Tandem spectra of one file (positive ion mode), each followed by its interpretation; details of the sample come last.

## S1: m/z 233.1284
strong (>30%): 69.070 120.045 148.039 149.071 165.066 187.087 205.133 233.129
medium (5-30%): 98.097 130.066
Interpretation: Best ion formula, uncertain: C13H17N2O2+. (p = 0.63). It comes off at 144 s.
Peaks: 233.129 C13H17N2O2+ precursor | 205.133 C12H17N2O+ (CO lost) | 187.087 C11H11N2O+ (C2H6O lost) | 165.066 C8H9N2O2+ (C5H8 lost) | 149.071 C8H9N2O+ (C5H8O lost) | 148.039 C8H6NO2+ (C5H11N lost) | 130.066 C9H8N+ (C4H9NO2 lost) | 120.045 C7H6NO+ (C6H11NO lost) | 98.097 C6H12N+ (C7H5NO2 lost) | 69.070 C5H9+ (C8H8N2O2 lost)

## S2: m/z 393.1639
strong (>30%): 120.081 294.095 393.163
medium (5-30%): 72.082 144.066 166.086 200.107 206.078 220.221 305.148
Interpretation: Likely formula C17H26N2O7 ([M+Na]+, ion C17H26N2NaO7+). Likely class: Carboxylic acids and derivatives. Another ion of the same compound would help confirm this. (p = 0.86). It comes off at 198 s.
Peaks: 393.163 C17H26N2NaO7+ precursor | 305.148 C14H22N2NaO4+ (C3H4O3 lost) | 294.095 C12H17NNaO6+ (C5H9NO lost) | 206.078 C9H13NNaO3+ (C8H13NO4 lost) | 200.107 C13H14NO+ (C4H12NNaO6 lost) | 166.086 C9H12NO2+ | 144.066 C6H10NO3+ | 120.081 C8H10N+ | 72.082 C4H10N+

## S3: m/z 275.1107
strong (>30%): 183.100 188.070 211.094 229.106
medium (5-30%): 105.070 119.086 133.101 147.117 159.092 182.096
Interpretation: Best ion formula, uncertain: C15H16NO4+. The selected precursor is its M+1 isotope peak. It comes off at 198 s.

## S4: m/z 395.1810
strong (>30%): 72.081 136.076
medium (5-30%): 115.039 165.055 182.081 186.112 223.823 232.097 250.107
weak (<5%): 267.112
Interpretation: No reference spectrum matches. No formula scored well. By mass alone: 136.076 C8H10NO+, 115.039 C5H7O3+, 72.081 C4H10N+. Possible markers: 136.076 (tyrosine immonium). It comes off at 141 s.

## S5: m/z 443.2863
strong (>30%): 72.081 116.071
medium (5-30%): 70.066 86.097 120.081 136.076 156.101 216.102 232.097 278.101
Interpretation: Best ion formula, uncertain: C21H39N4O6+. This spectrum alone may not be enough to confirm it. (p = 0.59). It comes off at 199 s.
Peaks: 232.097 C13H14NO3+ | 216.102 C13H14NO2+ | 156.101 C8H14NO2+ | 136.076 C8H10NO+ | 120.081 C8H10N+ | 116.071 C5H10NO2+ | 86.097 C5H12N+ | 72.081 C4H10N+ | 70.066 C4H8N+

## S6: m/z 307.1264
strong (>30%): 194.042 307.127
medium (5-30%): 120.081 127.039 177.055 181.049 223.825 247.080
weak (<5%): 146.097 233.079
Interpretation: Best ion formula, uncertain: C13H20N2NaO5+. (p = 0.78). It comes off at 144 s.
Peaks: 307.127 C13H20N2NaO5+ precursor | 233.079 C11H14NaO4+ (C2H6N2O lost) | 194.042 C7H9NNaO4+ (C6H11NO lost) | 181.049 C9H9O4+ (C4H11N2NaO lost) | 177.055 C10H9O3+ (C3H11N2NaO2 lost) | 146.097 C10H12N+ (C3H8NNaO5 lost) | 127.039 C6H7O3+ (C7H13N2NaO2 lost) | 120.081 C8H10N+ (C5H10NNaO5 lost)

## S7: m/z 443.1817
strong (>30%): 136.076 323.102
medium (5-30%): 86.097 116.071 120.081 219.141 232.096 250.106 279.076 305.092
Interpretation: Best ion formula, uncertain: C23H27N2O7+. (p = 0.51). It comes off at 190 s.
Peaks: 323.102 C18H15N2O4+ (C5H12O3 lost) | 279.076 C16H11N2O3+ (C7H16O4 lost) | 136.076 C8H10NO+ | 120.081 C8H10N+ | 116.071 C5H10NO2+ | 86.097 C5H12N+

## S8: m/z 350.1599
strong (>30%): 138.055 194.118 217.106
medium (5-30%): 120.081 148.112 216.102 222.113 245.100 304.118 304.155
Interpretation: Likely formula C18H23NO6 ([M+H]+, ion C18H24NO6+). (p = 0.80). It comes off at 172 s.
Peaks: 304.155 C17H22NO4+ (CH2O2 lost) | 304.118 C16H18NO5+ (C2H6O lost) | 222.113 C12H16NO3+ (C6H8O3 lost) | 216.102 C13H14NO2+ (C5H10O4 lost) | 194.118 C11H16NO2+ (C7H8O4 lost) | 148.112 C10H14N+ | 138.055 C7H8NO2+ | 120.081 C8H10N+

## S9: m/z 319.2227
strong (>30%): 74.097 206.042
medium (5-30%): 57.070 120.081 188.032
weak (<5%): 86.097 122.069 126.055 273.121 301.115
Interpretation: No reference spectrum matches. No formula scored well. By mass alone: 74.097 C4H12N+, 57.070 C4H9+. It comes off at 143 s.

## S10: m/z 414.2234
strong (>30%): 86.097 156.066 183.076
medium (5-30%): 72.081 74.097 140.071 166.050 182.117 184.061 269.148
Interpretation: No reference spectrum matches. Tentative formulas, best first: C19H32N3O7+ (score 0.56, explains 71%). If right, neutral C19H31N3O7, [M+H]+. If C19H32N3O7+: assigned ions: 184.061 C8H10NO4+, 183.076 C8H11N2O3+, 182.117 C10H16NO2+, 166.050 C8H8NO3+, 156.066 C7H10NO3+, 140.071 C7H10NO2+, 86.097 C5H12N+, 74.097 C4H12N+, 72.081 C4H10N+. It comes off at 171 s.

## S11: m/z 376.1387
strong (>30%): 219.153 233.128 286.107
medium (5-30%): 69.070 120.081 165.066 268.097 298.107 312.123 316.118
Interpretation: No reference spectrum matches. No formula scored well. Mass differences fit C2H4O2 to 316.118, CH2O2 + H2O to 312.123. By mass alone: 120.081 C8H10N+, 69.070 C5H9+. Possible markers: 120.081 (phenylalanine immonium). It comes off at 160 s.

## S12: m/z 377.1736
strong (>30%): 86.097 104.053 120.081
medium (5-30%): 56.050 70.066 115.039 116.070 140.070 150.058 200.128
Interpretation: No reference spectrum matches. Tentative formulas, best first: C16H29N2O6S+ (score 0.12, explains 78%). By mass alone: 140.070 C7H10NO2+, 120.081 C8H10N+, 116.070 C5H10NO2+, 115.039 C5H7O3+, 86.097 C5H12N+, 70.066 C4H8N+, 56.050 C3H6N+. Possible markers: 120.081 (phenylalanine immonium), 86.097 (leucine or isoleucine immonium), 70.066 (proline immonium). It comes off at 174 s.

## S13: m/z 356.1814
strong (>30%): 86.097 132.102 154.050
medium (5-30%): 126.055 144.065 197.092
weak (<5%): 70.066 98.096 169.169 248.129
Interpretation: Best ion formula, uncertain: C16H26N3O6+. Another ion of the same compound would help confirm this. (p = 0.73). It comes off at 148 s.
Peaks: 248.129 C14H18NO3+ (C2H8N2O3 lost) | 197.092 C9H13N2O3+ (C7H13NO3 lost) | 154.050 C7H8NO3+ | 144.065 C6H10NO3+ | 132.102 C6H14NO2+ | 126.055 C6H8NO2+ | 98.096 C6H12N+ | 86.097 C5H12N+ | 70.066 C4H8N+

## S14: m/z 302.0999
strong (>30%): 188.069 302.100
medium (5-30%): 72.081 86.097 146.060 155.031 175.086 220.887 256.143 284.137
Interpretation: Best ion formula, uncertain: C14H17NNaO5+. A better scan would help confirm this. (p = 0.69). It comes off at 146 s.
Peaks: 302.100 C14H17NNaO5+ precursor | 188.069 C9H11NNaO2+ (C5H6O3 lost) | 155.031 C5H8NaO4+ (C9H9NO lost) | 146.060 C9H8NO+ (C5H9NaO4 lost) | 86.097 C5H12N+ | 72.081 C4H10N+

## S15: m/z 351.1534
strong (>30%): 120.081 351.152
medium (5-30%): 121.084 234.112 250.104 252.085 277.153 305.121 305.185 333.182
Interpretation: Likely formula C15H24N2O6 ([M+Na]+, ion C15H24N2NaO6+). Likely class: Carboxylic acids and derivatives. Another ion of the same compound would help confirm this. (p = 0.85). It comes off at 165 s.
Peaks: 351.152 C15H24N2NaO6+ precursor | 277.153 C13H22N2NaO3+ (C2H2O3 lost) | 252.085 C10H15NNaO5+ (C5H9NO lost) | 120.081 C8H10N+

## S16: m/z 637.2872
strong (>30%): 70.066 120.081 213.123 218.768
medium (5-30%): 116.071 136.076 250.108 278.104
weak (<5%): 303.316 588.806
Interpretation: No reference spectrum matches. No formula scored well. By mass alone: 136.076 C8H10NO+, 120.081 C8H10N+, 116.071 C5H10NO2+, 70.066 C4H8N+. Possible markers: 120.081 (phenylalanine immonium), 70.066 (proline immonium). It comes off at 193 s.

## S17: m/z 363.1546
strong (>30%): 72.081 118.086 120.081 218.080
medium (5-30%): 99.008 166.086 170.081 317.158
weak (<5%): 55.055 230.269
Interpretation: Best ion formula, uncertain: C18H23N2O6+. A better scan would help confirm this. (p = 0.76). It comes off at 180 s.
Peaks: 170.081 C8H12NO3+ (C10H11NO3 lost) | 166.086 C9H12NO2+ (C9H11NO4 lost) | 120.081 C8H10N+ | 118.086 C5H12NO2+ | 99.008 C4H3O3+ | 72.081 C4H10N+ | 55.055 C4H7+

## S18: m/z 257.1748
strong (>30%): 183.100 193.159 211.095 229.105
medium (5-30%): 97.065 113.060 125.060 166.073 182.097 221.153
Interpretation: Best ion formula, uncertain: C14H25O4+. It comes off at 197 s.

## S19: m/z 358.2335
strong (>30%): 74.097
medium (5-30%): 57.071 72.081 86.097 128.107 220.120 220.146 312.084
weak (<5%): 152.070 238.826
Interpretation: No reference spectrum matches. Tentative formulas, best first: C17H32N3O5+ (score 0.50, explains 58%). By mass alone: 86.097 C5H12N+, 74.097 C4H12N+, 72.081 C4H10N+, 57.071 C4H9+. Possible markers: 86.097 (leucine or isoleucine immonium). It comes off at 148 s.

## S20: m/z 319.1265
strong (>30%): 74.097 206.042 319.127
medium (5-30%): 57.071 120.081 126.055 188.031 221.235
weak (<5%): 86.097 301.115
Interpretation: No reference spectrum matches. Tentative formulas, best first: C14H20N2NaO5+ (score 0.12, explains 59%). By mass alone: 126.055 C6H8NO2+, 120.081 C8H10N+, 74.097 C4H12N+. It comes off at 142 s.

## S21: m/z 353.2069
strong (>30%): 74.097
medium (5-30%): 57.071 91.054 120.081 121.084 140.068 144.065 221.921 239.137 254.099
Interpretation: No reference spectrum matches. No formula scored well. By mass alone: 91.054 C7H7+, 74.097 C4H12N+. It comes off at 141 s.

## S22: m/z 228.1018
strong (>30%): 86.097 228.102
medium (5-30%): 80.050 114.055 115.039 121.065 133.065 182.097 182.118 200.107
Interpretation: The ion is C14H14NO2+. (p = 0.99). It comes off at 171 s.
Peaks: 228.102 C14H14NO2+ precursor | 200.107 C13H14NO+ (CO lost) | 182.097 C13H12N+ (CH2O2 lost) | 133.065 C9H9O+ (C5H5NO lost) | 121.065 C8H9O+ (C6H5NO lost) | 114.055 C5H8NO2+ (C9H6 lost) | 80.050 C5H6N+ (C9H8O2 lost)

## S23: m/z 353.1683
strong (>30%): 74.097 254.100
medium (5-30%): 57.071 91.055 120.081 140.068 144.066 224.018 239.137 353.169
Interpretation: Likely formula C15H26N2O6 ([M+Na]+, ion C15H26N2NaO6+). Likely class: Carboxylic acids and derivatives. Another ion of the same compound would help confirm this. (p = 0.89). It comes off at 141 s.
Peaks: 353.169 C15H26N2NaO6+ precursor | 254.100 C10H17NNaO5+ (C5H9NO lost) | 239.137 C10H20N2NaO3+ (C5H6O3 lost) | 144.066 C6H10NO3+ | 140.068 C5H11NNaO2+ | 120.081 C8H10N+ | 91.055 C7H7+ | 74.097 C4H12N+ | 57.071 C4H9+

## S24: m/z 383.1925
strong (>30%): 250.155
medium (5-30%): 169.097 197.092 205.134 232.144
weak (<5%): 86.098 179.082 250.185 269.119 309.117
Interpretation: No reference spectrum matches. Tentative formulas, best first: C17H27N4O6+ (score 0.27, explains 65%). It comes off at 193 s.

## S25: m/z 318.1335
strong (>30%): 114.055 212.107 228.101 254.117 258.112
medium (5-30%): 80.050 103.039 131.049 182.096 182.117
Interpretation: Likely formula C17H19NO5 ([M+H]+, ion C17H20NO5+). (p = 0.92). It comes off at 171 s.
Peaks: 258.112 C15H16NO3+ (C2H4O2 lost) | 212.107 C14H14NO+ (C3H6O4 lost) | 182.096 C13H12N+ (C4H8O5 lost) | 131.049 C9H7O+ (C8H13NO4 lost) | 114.055 C5H8NO2+ | 103.039 C4H7O3+ | 80.050 C5H6N+

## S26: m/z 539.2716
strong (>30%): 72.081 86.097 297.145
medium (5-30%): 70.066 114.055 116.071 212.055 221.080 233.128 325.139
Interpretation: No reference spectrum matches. Tentative formulas, best first: C25H39N4O9+ (score 0.14, explains 90%). By mass alone: 116.071 C5H10NO2+, 114.055 C5H8NO2+, 86.097 C5H12N+, 72.081 C4H10N+, 70.066 C4H8N+. Possible markers: 86.097 (leucine or isoleucine immonium). It comes off at 189 s.

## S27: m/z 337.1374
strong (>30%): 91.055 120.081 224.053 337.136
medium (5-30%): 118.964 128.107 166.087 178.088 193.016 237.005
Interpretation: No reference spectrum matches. No formula scored well. By mass alone: 166.087 C9H12NO2+, 128.107 C7H14NO+, 120.081 C8H10N+, 91.055 C7H7+. Possible markers: 120.081 (phenylalanine immonium), 91.055 (benzyl or tropylium). It comes off at 141 s.

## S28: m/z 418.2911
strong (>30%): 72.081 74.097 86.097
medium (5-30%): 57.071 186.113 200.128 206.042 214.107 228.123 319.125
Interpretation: Likely formula C20H36N2O6 ([M+NH4]+, ion C20H40N3O6+). (p = 0.74). It comes off at 173 s.
Peaks: 228.123 C11H18NO4+ (C9H22N2O2 lost) | 214.107 C10H16NO4+ | 206.042 C5H8N3O6+ | 200.128 C10H18NO3+ | 186.113 C9H16NO3+ | 86.097 C5H12N+ | 74.097 C4H12N+ | 72.081 C4H10N+ | 57.071 C4H9+

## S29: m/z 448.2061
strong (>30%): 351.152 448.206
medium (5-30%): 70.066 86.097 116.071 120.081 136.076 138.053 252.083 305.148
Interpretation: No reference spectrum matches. No formula scored well. By mass alone: 136.076 C8H10NO+, 120.081 C8H10N+, 116.071 C5H10NO2+, 86.097 C5H12N+, 70.066 C4H8N+. Possible markers: 136.076 (tyrosine immonium), 86.097 (leucine or isoleucine immonium), 70.066 (proline immonium). It comes off at 172 s.

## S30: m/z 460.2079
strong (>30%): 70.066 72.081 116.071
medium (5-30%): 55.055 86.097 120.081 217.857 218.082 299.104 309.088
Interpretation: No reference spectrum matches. Tentative formulas, best first: C23H30N3O7+ (score 0.45, explains 59%). By mass alone: 120.081 C8H10N+, 116.071 C5H10NO2+, 86.097 C5H12N+, 72.081 C4H10N+, 70.066 C4H8N+. Possible markers: 86.097 (leucine or isoleucine immonium), 70.066 (proline immonium). It comes off at 191 s.

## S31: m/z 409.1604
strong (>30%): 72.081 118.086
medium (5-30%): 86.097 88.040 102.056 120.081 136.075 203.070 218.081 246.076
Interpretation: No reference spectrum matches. No formula scored well. By mass alone: 120.081 C8H10N+, 118.086 C5H12NO2+, 102.056 C4H8NO2+, 88.040 C3H6NO2+, 86.097 C5H12N+, 72.081 C4H10N+. Possible markers: 120.081 (phenylalanine immonium), 86.097 (leucine or isoleucine immonium). It comes off at 152 s.

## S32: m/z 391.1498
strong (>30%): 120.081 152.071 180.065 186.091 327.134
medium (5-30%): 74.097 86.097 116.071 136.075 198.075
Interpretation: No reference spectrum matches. No formula scored well. Mass differences fit CH2O2 + H2O to 327.134. By mass alone: 152.071 C8H10NO2+, 120.081 C8H10N+, 116.071 C5H10NO2+, 86.097 C5H12N+. Possible markers: 120.081 (phenylalanine immonium), 86.097 (leucine or isoleucine immonium). It comes off at 175 s.

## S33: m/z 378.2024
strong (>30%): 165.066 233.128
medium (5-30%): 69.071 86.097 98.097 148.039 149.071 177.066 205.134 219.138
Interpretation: Likely formula C19H27N3O5 ([M+H]+, ion C19H28N3O5+). Likely class: Carboxylic acids and derivatives. (p = 0.80). It comes off at 175 s.
Peaks: 233.128 C13H17N2O2+ (C6H11NO3 lost) | 219.138 C14H19O2+ (C5H9N3O3 lost) | 205.134 C12H17N2O+ (C7H11NO4 lost) | 177.066 C9H9N2O2+ | 165.066 C8H9N2O2+ | 149.071 C8H9N2O+ | 148.039 C8H6NO2+ | 98.097 C6H12N+ | 86.097 C5H12N+ | 69.071 C5H9+

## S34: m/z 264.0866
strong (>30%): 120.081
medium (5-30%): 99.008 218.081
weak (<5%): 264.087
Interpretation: [M+H]+ of C13H13NO5, probably O=C(O)C=CC(=O)NC(Cc1ccccc1)C(=O)O. Likely class: Carboxylic acids and derivatives. (p = 0.77). It comes off at 156 s.
Possible structures for C13H13NO5 [M+H]+ (probability): 0.77 O=C(O)C=CC(=O)NC(Cc1ccccc1)C(=O)O | 0.23 something else
Peaks: 264.087 C13H14NO5+ precursor | 218.081 C12H12NO3+ (CH2O2 lost) | 120.081 C8H10N+ phenylalanine immonium | 99.008 C4H3O3+ (C9H11NO2 lost)

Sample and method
Organisms in the study include: Botrytis cinerea, Bacillus subtilis
Acquired on: Q Exactive HF
Study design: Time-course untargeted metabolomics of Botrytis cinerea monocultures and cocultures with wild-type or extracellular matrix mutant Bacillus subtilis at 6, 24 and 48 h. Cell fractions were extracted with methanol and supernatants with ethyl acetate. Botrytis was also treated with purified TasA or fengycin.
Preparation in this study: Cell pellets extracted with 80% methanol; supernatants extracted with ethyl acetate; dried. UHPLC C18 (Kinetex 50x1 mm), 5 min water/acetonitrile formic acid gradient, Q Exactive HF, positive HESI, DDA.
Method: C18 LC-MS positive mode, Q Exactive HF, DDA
Project: Botrytis-Bacillus - Interaction
Tags: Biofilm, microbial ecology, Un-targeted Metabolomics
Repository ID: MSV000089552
